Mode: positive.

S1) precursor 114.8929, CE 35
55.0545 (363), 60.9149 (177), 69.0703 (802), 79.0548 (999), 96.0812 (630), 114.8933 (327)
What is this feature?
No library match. No confident formula. Eluted at 0.1 min.

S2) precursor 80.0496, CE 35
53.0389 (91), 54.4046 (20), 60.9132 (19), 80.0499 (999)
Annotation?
Composition C5H6N+; not identified further. This scan alone may not settle the call. Confidence 0.98. Eluted at 0.1 min.
Annotated peaks: 53.0389 C4H5+; 80.0499 precursor

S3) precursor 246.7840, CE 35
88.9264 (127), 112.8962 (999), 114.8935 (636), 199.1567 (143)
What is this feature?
Likely inorganic or metal-containing ion. This scan alone may not settle the call. Confidence 0.78. Eluted at 0.1 min.

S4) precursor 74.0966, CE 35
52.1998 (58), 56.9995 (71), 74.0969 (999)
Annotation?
Best ion formula, uncertain: C4H12N+. May be an in-source fragment. Eluted at 0.1 min.

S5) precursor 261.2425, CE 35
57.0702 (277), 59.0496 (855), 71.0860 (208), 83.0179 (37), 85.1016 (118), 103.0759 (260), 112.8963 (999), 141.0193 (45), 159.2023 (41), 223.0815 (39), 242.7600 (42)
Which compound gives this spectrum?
C15H33O3+; most likely C15H32O3 as [M+H]+. No structure assigned. Confidence 0.95. Eluted at 0.1 min.
Annotated peaks: 57.0702 C4H9+; 59.0496 C3H7O+; 71.0860 C5H11+; 85.1016 C6H13+; 103.0759 C5H11O2+
Structure candidates for C15H32O3 [M+H]+, most likely first: 1-[2-(2-methoxyethoxy)ethoxy]decane, CCCCCCCCCCOCCOCCOC (45%); none of these (55%)

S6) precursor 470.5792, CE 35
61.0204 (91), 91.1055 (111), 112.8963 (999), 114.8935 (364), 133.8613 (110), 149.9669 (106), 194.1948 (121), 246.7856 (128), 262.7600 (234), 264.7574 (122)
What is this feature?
Likely inorganic or metal-containing ion. Confidence 0.80. Eluted at 0.2 min.

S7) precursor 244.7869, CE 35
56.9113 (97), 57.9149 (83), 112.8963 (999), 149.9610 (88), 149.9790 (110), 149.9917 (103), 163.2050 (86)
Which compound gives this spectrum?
Likely inorganic or metal-containing ion. Confidence 0.80. Eluted at 0.2 min.

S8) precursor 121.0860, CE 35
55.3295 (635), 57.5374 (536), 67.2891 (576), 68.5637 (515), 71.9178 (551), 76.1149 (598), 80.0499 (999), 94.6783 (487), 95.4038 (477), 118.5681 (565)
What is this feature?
Best ion formula, uncertain: C5H13O3+. This scan alone may not settle the call. Much of the strong signal is not assigned to this ion. Eluted at 0.2 min.

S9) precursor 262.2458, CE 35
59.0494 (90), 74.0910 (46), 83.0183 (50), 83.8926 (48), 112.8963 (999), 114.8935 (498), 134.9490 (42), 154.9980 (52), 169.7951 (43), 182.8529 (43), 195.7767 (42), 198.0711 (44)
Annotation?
Composition C15H33O3+; not identified further. What was isolated is the M+1 isotope of that ion. The spectrum may be mixed. Eluted at 0.2 min.

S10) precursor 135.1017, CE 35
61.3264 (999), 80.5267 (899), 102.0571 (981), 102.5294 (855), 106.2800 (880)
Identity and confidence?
Best ion formula, uncertain: C6H15O3+. This scan alone may not settle the call. Much of the strong signal is not assigned to this ion. Eluted at 0.1 min.

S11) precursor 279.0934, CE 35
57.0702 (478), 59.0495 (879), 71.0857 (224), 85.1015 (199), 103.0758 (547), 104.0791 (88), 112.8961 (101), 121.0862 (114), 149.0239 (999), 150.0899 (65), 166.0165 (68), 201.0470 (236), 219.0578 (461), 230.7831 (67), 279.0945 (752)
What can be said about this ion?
Best ion formula, uncertain: C18H16OP+. The spectrum may be mixed. Eluted at 0.1 min.

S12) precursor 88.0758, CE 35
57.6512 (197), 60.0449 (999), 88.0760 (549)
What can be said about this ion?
C4H10NO+; most likely C4H9NO as [M+H]+. No structure assigned. This scan alone may not settle the call. Confidence 0.72. Eluted at 0.2 min.
Annotated peaks: 60.0449 C2H6NO+; 88.0760 precursor
Structure candidates for C4H9NO [M+H]+, most likely first: N-ethylacetamide, CCNC(C)=O (15%); Butyramide, CCCC(N)=O (7%); [(2S,3S)-3-methylaziridin-2-yl]methanol, CC1NC1CO (in silico) (7%); none of these (71%)

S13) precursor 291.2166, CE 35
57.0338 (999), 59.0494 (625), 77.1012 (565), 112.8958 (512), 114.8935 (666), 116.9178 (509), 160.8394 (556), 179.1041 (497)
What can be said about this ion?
Best ion formula, uncertain: C15H31O5+. Much of the strong signal is not assigned to this ion. Eluted at 0.2 min.

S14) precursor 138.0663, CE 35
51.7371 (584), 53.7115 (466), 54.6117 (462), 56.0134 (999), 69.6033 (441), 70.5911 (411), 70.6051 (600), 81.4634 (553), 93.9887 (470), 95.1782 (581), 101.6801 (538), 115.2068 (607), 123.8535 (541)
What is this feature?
Composition C6H8N3O+; not identified further. Much of the strong signal is not assigned to this ion. Eluted at 0.1 min.

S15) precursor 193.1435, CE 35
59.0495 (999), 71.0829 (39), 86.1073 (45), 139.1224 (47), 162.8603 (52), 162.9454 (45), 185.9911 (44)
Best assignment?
Best ion formula, uncertain: C9H21O4+. Confidence 0.88. Eluted at 0.1 min.
Annotated peaks: 59.0495 C3H7O+

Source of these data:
Source: Vibrio cholerae
MS platform: Thermo Fusion Orbitrap
Method: hilic pos
Material: bacterial cells
Strain: N16961 background
Sample: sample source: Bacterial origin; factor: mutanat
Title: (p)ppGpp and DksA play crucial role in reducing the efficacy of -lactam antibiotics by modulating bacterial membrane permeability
